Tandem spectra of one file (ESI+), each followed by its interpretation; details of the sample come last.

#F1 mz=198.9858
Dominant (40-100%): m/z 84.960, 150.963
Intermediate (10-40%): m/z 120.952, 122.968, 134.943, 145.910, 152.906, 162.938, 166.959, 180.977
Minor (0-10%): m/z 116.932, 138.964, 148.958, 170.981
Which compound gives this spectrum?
Reads as inorganic or metal-containing ion. Confidence 0.80. RT = 22.8 min

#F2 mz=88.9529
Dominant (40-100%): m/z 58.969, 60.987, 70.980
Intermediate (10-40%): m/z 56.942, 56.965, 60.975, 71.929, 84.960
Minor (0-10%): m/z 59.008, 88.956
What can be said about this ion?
Reads as inorganic or metal-containing ion. Confidence 0.80. RT = 22.8 min

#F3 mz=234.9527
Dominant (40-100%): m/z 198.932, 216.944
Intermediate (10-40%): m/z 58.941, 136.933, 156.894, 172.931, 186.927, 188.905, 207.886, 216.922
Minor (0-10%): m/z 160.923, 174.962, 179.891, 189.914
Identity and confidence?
Reads as inorganic or metal-containing ion. Confidence 0.65. RT = 22.8 min

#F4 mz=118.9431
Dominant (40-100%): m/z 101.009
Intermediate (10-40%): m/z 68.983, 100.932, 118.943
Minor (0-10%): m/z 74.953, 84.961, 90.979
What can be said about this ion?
Reads as inorganic or metal-containing ion. Confidence 0.80. RT = 22.8 min

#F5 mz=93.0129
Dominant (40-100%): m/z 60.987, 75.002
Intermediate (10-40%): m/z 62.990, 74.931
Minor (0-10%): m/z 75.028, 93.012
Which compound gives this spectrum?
Precursor loses H2O to 75.002, CH4O to 60.987. RT = 22.9 min

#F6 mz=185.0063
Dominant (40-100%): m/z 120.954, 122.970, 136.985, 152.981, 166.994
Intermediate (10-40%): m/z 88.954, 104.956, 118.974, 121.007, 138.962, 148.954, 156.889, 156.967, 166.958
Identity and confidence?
Reads as inorganic or metal-containing ion. Confidence 0.80. RT = 22.9 min

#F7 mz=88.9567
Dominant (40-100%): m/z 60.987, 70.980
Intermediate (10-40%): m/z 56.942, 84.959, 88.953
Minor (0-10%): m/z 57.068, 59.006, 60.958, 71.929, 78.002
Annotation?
Reads as inorganic or metal-containing ion. Confidence 0.80. RT = 22.9 min

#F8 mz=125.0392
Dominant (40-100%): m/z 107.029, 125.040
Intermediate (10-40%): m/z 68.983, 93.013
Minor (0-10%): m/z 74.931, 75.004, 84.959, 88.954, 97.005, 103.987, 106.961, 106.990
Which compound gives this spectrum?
Reads as aluminium adduct ion (AlC2H10O4+). Confidence 0.56. RT = 22.9 min

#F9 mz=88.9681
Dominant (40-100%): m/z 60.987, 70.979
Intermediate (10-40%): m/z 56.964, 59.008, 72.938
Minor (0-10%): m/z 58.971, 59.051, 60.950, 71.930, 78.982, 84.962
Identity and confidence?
Reads as inorganic or metal-containing ion. Confidence 0.80. RT = 23.0 min

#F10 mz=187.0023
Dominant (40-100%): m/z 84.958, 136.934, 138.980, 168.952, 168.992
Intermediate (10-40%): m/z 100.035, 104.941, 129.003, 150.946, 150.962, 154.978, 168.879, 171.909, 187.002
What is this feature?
Reads as inorganic or metal-containing ion. Confidence 0.65. RT = 23.0 min

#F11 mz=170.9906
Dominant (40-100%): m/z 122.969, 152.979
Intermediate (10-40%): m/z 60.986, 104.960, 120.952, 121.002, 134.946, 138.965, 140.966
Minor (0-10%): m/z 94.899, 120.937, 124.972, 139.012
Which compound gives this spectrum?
Reads as inorganic or metal-containing ion. Confidence 0.80. RT = 23.0 min

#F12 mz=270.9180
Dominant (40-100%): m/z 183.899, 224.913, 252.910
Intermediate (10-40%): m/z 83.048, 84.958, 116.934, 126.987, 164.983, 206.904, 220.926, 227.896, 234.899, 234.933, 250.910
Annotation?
Reads as inorganic or metal-containing ion. Confidence 0.65. RT = 23.1 min

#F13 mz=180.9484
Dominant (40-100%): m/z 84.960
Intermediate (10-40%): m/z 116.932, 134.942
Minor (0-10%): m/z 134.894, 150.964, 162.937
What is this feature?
Reads as inorganic or metal-containing ion. Confidence 0.80. RT = 23.1 min

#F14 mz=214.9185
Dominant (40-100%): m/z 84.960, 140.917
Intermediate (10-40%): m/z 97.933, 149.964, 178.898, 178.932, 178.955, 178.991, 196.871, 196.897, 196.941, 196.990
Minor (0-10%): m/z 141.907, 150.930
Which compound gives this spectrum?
Reads as inorganic or metal-containing ion. Confidence 0.65. RT = 23.1 min

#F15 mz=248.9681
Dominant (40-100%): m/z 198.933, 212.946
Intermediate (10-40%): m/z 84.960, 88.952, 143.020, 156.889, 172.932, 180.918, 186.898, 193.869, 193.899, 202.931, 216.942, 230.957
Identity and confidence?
Reads as inorganic or metal-containing ion. Confidence 0.65. RT = 23.2 min

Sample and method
Instrument: 6545 Q-TOF LC/MS
Study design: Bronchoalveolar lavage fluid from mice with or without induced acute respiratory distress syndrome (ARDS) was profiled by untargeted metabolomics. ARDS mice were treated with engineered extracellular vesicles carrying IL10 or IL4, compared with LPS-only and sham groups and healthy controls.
Run details: run type: pooled QC
Dataset: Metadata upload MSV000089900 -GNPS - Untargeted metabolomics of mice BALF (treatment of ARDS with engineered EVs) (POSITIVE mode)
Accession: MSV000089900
